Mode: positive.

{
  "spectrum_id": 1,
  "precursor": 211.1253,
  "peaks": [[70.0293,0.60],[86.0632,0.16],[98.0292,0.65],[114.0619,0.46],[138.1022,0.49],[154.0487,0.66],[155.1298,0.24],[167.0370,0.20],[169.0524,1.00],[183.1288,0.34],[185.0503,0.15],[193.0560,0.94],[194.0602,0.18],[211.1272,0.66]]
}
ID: Unknown. Observed at 4.0 min.

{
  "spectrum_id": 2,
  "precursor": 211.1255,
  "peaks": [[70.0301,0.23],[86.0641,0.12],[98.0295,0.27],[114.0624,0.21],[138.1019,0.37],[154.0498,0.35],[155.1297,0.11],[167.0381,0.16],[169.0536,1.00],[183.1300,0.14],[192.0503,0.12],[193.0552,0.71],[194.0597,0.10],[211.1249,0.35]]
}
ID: Precursor loses CO to 183.1300. Observed at 4.0 min.

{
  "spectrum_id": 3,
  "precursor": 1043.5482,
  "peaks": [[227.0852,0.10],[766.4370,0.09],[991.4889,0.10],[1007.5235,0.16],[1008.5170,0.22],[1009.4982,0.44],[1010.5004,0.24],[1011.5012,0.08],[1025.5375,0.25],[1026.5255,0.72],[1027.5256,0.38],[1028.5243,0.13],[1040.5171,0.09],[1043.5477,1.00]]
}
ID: Precursor loses H2O to 1025.5375, 2 H2O to 1007.5235. Observed at 4.0 min.

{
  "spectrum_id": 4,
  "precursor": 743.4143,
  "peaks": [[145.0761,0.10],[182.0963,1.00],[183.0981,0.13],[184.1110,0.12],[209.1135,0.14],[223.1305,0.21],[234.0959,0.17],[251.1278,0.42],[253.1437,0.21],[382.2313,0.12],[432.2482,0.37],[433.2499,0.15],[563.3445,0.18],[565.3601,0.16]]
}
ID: Small ions: 145.0761 C9H9N2+. Observed at 4.1 min.

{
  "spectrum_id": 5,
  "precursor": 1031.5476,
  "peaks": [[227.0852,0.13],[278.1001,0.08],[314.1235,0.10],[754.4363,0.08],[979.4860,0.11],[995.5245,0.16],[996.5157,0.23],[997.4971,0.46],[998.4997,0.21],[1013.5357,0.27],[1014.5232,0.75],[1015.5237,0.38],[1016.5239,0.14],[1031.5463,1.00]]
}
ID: Precursor loses H2O to 1013.5357, 2 H2O to 995.5245. Observed at 4.1 min.

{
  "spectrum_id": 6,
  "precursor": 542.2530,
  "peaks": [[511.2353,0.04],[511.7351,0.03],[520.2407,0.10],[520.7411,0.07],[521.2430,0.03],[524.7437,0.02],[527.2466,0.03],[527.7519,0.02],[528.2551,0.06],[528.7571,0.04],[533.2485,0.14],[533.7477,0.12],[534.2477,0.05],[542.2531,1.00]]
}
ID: Not annotated. Observed at 4.3 min.

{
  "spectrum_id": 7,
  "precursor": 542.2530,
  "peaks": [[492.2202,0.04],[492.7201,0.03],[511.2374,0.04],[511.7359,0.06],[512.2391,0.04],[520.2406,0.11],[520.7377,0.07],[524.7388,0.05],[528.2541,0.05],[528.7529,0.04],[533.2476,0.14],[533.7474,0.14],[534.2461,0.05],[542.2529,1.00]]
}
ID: No confident match or formula. Observed at 4.3 min.

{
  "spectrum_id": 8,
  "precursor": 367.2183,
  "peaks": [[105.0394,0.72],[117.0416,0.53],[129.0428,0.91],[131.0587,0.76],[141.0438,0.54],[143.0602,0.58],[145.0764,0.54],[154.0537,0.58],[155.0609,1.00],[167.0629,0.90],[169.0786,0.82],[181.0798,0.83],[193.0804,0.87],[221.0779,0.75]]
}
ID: Small ions: 155.0609 C10H7N2+, 145.0764 C9H9N2+, 143.0602 C9H7N2+. Observed at 4.3 min.

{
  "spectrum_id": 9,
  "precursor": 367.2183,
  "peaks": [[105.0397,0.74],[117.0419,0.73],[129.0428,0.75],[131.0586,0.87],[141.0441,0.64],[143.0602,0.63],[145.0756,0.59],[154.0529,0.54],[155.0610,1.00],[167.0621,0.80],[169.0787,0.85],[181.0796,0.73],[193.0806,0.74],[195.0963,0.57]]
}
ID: Small ions: 145.0756 C9H9N2+, 143.0602 C9H7N2+. Observed at 4.3 min.

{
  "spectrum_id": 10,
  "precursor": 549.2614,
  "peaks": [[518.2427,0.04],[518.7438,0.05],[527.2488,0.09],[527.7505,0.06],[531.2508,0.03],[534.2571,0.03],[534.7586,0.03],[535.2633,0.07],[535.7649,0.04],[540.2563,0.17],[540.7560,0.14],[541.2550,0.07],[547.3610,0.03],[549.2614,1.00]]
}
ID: Precursor loses H2O to 531.2508. Observed at 4.5 min.

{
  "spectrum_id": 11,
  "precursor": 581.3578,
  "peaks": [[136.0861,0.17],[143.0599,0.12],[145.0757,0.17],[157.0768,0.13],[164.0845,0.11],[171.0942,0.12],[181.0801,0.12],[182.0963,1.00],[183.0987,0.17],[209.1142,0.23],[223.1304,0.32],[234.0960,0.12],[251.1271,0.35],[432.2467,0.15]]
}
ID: Small ions: 145.0757 C9H9N2+, 143.0599 C9H7N2+. Observed at 4.5 min.

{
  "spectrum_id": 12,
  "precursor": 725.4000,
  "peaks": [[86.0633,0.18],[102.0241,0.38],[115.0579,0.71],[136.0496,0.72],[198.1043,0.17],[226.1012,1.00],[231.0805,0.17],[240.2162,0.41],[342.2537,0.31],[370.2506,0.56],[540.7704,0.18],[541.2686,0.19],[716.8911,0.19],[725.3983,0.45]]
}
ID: Not annotated. Observed at 4.5 min.

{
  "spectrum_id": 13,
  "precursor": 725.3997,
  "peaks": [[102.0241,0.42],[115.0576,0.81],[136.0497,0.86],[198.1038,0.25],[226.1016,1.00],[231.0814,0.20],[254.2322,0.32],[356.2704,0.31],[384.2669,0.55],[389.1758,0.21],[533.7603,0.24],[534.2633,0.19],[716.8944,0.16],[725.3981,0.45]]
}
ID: Not annotated. Observed at 4.6 min.

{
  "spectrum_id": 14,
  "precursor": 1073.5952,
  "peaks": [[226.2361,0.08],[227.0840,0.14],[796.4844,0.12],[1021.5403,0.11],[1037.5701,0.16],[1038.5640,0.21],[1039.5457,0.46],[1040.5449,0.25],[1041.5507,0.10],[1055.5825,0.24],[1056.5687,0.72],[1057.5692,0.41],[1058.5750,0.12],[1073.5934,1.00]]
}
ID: Precursor loses NH3 to 1056.5687, H2O to 1055.5825, 2 H2O to 1037.5701. Observed at 4.6 min.

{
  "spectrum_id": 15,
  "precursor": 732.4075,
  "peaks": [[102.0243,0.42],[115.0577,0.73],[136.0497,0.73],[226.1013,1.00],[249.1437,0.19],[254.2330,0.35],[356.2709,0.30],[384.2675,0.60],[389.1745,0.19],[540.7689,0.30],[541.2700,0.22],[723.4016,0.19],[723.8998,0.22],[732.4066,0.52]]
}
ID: No annotation. Observed at 4.6 min.

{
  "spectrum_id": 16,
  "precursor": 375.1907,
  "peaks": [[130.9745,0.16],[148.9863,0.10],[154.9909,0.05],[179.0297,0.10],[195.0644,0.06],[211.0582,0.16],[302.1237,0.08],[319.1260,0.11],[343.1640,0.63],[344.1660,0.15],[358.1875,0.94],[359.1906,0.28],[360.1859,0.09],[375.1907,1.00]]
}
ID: Tentative composition C20H27N2O5+. This ion alone may not settle the call. Observed at 4.6 min.

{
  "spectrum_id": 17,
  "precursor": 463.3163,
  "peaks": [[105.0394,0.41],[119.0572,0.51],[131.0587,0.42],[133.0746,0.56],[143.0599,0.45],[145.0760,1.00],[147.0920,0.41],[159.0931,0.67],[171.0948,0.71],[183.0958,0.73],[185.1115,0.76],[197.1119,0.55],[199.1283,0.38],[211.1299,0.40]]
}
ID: Small ions: 147.0920 C9H11N2+, 145.0760 C9H9N2+, 143.0599 C9H7N2+. Observed at 4.7 min.

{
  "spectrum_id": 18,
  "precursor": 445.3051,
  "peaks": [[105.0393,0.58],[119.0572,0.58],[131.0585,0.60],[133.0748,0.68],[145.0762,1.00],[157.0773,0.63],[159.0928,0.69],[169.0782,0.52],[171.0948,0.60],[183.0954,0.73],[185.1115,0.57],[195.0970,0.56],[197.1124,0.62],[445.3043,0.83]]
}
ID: Small ions: 145.0762 C9H9N2+. Observed at 4.7 min.

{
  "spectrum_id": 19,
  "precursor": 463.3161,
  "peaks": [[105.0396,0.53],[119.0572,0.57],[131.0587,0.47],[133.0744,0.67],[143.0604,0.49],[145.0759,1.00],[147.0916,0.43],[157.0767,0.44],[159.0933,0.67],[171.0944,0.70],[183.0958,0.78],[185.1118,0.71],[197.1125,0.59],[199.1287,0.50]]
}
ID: Small ions: 147.0916 C9H11N2+, 145.0759 C9H9N2+, 143.0604 C9H7N2+. Observed at 4.7 min.

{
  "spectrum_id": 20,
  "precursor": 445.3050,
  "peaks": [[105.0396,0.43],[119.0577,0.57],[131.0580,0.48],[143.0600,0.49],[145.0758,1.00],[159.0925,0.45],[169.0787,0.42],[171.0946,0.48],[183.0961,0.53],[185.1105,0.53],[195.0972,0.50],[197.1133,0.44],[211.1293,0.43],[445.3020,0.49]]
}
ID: Small ions: 145.0758 C9H9N2+, 143.0600 C9H7N2+. Observed at 4.7 min.

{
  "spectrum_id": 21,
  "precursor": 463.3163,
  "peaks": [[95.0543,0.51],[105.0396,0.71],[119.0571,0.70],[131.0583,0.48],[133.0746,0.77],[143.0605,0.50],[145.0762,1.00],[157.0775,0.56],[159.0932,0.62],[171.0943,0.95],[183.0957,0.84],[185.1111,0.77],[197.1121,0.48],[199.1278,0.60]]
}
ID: Small ions: 145.0762 C9H9N2+, 143.0605 C9H7N2+. Observed at 4.7 min.

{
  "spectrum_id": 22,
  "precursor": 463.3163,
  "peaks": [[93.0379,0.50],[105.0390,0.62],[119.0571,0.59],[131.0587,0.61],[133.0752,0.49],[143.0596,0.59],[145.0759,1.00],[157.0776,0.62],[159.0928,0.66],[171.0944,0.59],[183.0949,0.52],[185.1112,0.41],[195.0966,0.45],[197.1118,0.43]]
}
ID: Small ions: 145.0759 C9H9N2+. Observed at 4.8 min.

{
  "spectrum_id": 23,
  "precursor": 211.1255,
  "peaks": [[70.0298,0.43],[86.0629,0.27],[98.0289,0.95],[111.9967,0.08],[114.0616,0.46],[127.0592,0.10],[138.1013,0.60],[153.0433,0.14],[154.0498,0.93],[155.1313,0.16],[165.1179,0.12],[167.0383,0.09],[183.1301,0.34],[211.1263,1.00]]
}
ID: Precursor loses CO to 183.1301. Observed at 4.9 min.

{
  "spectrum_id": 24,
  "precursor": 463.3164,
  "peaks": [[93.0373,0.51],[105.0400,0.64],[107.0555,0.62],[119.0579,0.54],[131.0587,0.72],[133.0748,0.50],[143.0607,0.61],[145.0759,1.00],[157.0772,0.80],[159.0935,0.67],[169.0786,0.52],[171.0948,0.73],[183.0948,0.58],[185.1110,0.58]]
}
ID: Small ions: 145.0759 C9H9N2+, 143.0607 C9H7N2+. Observed at 4.9 min.

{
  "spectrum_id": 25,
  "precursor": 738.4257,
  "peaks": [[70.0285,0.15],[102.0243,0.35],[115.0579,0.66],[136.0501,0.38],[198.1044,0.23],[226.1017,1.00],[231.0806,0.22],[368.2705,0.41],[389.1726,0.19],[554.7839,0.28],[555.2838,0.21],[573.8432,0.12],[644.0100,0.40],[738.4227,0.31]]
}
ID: Small ions: 136.0501 C6H6N3O+, 70.0285 C3H4NO+. Observed at 5.0 min.

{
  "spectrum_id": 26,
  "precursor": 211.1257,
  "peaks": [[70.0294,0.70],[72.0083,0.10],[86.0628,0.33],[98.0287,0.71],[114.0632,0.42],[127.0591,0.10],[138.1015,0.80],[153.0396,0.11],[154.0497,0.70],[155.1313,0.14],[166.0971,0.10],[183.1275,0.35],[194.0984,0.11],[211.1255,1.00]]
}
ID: Precursor loses NH3 to 194.0984. Observed at 5.0 min.

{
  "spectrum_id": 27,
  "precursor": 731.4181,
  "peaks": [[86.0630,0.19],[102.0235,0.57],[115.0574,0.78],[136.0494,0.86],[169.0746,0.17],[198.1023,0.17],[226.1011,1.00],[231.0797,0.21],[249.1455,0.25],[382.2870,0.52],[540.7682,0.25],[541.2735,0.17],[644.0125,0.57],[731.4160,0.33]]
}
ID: Not annotated. Observed at 5.0 min.

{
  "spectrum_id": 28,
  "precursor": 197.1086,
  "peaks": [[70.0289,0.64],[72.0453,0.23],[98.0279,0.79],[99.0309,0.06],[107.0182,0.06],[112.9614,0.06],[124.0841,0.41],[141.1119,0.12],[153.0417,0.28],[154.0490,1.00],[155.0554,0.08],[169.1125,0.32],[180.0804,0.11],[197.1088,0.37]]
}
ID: Precursor loses CO to 169.1125. Observed at 5.1 min.

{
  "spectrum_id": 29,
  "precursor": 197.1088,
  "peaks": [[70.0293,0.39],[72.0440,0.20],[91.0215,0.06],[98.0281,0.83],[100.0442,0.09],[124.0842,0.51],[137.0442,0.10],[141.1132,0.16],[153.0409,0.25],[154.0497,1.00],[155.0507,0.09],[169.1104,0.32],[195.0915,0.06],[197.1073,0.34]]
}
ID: Unassigned. Observed at 5.1 min.

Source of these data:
Sample origin: Staphylococcus sp.
Instrument: impact HD
This injection: medium: TSB; extract: SPE HLB, 100% MeOH elution; material: culture extract of skin isolate; setting: human skin isolate
Data set: Human Skin Microbiome Isolates
Tags: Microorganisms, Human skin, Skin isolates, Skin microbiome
